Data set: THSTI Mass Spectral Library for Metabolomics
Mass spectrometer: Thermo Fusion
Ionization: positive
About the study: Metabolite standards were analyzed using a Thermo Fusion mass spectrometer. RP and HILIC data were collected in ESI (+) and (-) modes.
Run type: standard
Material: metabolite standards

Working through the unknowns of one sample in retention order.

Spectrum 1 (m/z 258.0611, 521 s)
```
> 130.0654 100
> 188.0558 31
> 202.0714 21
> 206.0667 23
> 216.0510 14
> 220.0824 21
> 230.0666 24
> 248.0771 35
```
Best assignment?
Precursor loses CO to 230.0666, C2H2O to 216.0510.

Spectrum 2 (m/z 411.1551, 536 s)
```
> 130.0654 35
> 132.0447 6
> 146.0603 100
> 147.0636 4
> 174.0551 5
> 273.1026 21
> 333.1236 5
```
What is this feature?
Ion C22H23N2O6+, likely [M+H]+ of C22H22N2O6; structure open. Estimated probability 0.86.
Peak formulas, by exact mass: 333.1236 C20H17N2O3+ (loss of C2H6O3); 273.1026 C18H13N2O+; 174.0551 C10H8NO2+; 146.0603 C9H8NO+; 132.0447 C8H6NO+; 130.0654 C9H8N+

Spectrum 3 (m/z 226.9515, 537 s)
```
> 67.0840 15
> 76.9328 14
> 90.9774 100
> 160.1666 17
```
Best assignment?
Reads as inorganic or metal-containing ion. Estimated probability 0.65.

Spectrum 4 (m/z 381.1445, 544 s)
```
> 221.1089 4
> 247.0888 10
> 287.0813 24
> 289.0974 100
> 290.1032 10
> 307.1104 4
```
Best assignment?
Ion C21H21N2O5+, likely [M+H]+ of C21H20N2O5; structure open. Estimated probability 0.72.
Peak formulas, by exact mass: 289.0974 C18H13N2O2+ (loss of C3H8O3); 221.1089 C15H13N2+

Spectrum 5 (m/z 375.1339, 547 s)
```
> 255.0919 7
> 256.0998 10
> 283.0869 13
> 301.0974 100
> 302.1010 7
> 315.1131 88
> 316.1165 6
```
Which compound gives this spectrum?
Best ion formula, uncertain: C22H19N2O4+. Estimated probability 0.52.
Peak formulas, by exact mass: 315.1131 C20H15N2O2+ (loss of C2H4O2); 301.0974 C19H13N2O2+ (loss of C3H6O2); 283.0869 C19H11N2O+ (loss of C3H8O3); 255.0919 C18H11N2+

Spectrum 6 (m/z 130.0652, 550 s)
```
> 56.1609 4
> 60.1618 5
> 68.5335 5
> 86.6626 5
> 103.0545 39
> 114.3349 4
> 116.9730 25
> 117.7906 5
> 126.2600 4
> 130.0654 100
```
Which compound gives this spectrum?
The ion is C9H8N+. A better scan would help confirm this.

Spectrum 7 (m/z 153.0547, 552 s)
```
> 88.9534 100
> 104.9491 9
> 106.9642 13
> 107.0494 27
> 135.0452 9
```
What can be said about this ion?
The ion is C8H9O3+. Much of the strong signal is not assigned to this ion.

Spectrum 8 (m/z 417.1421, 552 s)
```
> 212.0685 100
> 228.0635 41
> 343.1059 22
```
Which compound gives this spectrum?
Unknown.

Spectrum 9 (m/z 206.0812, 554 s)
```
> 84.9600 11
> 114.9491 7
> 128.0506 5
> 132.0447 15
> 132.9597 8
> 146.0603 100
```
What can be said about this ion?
Ion C11H12NO3+, likely [M+H]+ of C11H11NO3; structure open. The call may need more than this one scan. Estimated probability 0.70.
Peak formulas, by exact mass: 146.0603 C9H8NO+ (loss of C2H4O2); 132.0447 C8H6NO+ (loss of C3H6O2); 128.0506 C9H6N+ (loss of C2H6O3)
Ranked candidates for C11H11NO3 [M+H]+: Methyl oxindole-3-acetate, COC(=O)CC1C(=O)Nc2ccccc21 (0.48); 2-(4-oxo-2,3-dihydro-1H-quinolin-2-yl)acetic acid, O=C(O)CC1CC(=O)c2ccccc2N1 (0.03); not listed (0.49)

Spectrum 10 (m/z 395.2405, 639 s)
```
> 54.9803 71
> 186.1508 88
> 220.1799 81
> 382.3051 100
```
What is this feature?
Best ion formula, uncertain: C20H36NaO6+.

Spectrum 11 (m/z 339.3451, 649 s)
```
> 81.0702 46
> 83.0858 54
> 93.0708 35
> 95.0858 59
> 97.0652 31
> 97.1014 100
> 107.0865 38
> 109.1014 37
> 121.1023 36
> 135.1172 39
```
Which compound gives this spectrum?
Tentatively the lipid FA 22:1 amide (C22H43NO, [M+H]+). What was isolated is the M+1 isotope of that ion. Estimated probability 0.91.

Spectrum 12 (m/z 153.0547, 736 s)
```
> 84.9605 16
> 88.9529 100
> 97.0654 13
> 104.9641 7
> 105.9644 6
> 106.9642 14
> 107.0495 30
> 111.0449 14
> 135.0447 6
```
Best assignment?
The ion is C8H9O3+. Much of the strong signal is not assigned to this ion.
